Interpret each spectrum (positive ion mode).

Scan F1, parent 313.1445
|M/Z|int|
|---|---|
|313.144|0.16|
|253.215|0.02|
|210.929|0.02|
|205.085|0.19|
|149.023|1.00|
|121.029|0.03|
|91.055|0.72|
Tentatively Benzyl butyl phthalate, CCCCOC(=O)c1ccccc1C(=O)OCc1ccccc1 or a related isomer (C19H20O4, [M+H]+). Likely class: Benzene and substituted derivatives. Retention time: 239 s.
Structure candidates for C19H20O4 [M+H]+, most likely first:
Benzyl butyl phthalate, CCCCOC(=O)c1ccccc1C(=O)OCc1ccccc1, p=0.51
none of these, p=0.49
Fragment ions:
313.144 = precursor
205.085 = C12H13O3+
149.023 = C8H5O3+
91.055 = C7H7+

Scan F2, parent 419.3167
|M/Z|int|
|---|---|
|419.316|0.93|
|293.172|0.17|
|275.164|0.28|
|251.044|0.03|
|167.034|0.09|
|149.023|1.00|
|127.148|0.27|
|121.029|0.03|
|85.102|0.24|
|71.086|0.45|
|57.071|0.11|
Likely Diisononyl phthalate, CC(C)CCCCCCOC(=O)c1ccccc1C(=O)OCCCCCCC(C)C or a close isomer (C26H42O4, [M+H]+). Retention time: 284 s.
Structure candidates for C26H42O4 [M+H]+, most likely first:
Diisononyl phthalate, CC(C)CCCCCCOC(=O)c1ccccc1C(=O)OCCCCCCC(C)C, p=0.76
Bis(3,5,5-trimethylhexyl) phthalate, CC(CCOC(=O)c1ccccc1C(=O)OCCC(C)CC(C)(C)C)CC(C)(C)C, p=0.08
none of these, p=0.16
Fragment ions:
419.316 = precursor
275.164 = C17H23O3+
167.034 = C8H7O4+
149.023 = C8H5O3+
127.148 = C9H19+
85.102 = C6H13+
71.086 = C5H11+

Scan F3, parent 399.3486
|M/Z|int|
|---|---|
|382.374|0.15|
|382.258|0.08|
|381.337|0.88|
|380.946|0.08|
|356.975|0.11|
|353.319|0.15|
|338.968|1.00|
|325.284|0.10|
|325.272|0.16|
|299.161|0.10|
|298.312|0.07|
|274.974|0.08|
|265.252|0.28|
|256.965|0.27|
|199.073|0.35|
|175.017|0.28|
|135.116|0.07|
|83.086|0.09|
Tentative composition C24H47O4+. Retention time: 225 s.

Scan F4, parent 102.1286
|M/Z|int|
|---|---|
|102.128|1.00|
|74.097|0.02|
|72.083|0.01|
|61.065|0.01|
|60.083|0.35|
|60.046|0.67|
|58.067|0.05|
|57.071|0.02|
Tentative composition C6H16N+. Retention time: 210 s.

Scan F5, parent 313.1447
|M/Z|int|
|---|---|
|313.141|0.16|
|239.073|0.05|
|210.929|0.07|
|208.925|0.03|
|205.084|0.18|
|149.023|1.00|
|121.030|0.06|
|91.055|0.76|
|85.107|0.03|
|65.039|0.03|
Likely Benzyl butyl phthalate, CCCCOC(=O)c1ccccc1C(=O)OCc1ccccc1 or a close isomer (C19H20O4, [M+H]+). This scan alone may not settle the call. Retention time: 299 s.
Structure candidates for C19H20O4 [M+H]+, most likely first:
Benzyl butyl phthalate, CCCCOC(=O)c1ccccc1C(=O)OCc1ccccc1, p=0.85
none of these, p=0.15
Fragment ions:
313.141 = precursor
149.023 = C8H5O3+

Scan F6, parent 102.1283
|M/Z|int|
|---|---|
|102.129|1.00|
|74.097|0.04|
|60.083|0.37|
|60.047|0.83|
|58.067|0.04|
Tentative composition C6H16N+. Retention time: 257 s.

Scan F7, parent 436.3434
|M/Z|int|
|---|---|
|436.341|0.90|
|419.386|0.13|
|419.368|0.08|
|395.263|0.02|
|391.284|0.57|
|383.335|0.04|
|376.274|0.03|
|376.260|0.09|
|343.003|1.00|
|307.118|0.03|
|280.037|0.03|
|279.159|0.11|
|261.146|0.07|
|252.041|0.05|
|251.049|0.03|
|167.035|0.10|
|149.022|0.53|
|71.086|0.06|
Likely formula C26H42O4 ([M+NH4]+, ion C26H46NO4+). Likely class: Benzene and substituted derivatives. Retention time: 215 s.
Fragment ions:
436.341 = precursor
391.284 = C24H39O4+ loss of C2H7N
279.159 = C16H23O4+
167.035 = C8H7O4+
149.022 = C8H5O3+
71.086 = C5H11+

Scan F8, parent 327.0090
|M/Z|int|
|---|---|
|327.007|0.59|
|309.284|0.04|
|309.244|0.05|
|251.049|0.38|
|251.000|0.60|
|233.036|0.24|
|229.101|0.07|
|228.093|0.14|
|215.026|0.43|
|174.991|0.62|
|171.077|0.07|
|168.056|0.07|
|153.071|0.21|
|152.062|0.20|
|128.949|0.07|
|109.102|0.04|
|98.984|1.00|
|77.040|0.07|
Likely formula C9H18Cl3O4P ([M+H]+, ion C9H19Cl3O4P+). Retention time: 222 s.

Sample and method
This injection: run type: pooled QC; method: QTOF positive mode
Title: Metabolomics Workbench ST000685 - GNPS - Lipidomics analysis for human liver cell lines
